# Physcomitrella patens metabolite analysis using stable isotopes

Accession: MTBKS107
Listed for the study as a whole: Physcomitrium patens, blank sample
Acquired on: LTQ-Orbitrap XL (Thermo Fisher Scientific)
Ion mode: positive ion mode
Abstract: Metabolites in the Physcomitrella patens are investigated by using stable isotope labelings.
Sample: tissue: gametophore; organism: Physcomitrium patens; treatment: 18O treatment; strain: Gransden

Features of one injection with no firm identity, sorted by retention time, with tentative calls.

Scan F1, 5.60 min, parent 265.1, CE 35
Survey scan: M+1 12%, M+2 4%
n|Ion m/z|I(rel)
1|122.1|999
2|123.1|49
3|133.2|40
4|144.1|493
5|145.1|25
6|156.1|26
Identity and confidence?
Ion formula C12H17N4OS+; adduct and structure open. This scan alone may not settle the call.

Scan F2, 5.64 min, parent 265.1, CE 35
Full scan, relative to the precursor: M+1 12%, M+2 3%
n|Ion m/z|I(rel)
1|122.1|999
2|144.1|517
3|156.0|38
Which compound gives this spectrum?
Ion formula C12H17N4OS+; adduct and structure open. This scan alone may not settle the call.

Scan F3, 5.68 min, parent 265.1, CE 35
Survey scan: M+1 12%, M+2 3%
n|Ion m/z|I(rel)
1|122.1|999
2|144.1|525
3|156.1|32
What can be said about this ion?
Ion formula C12H17N4OS+; adduct and structure open. This scan alone may not settle the call.
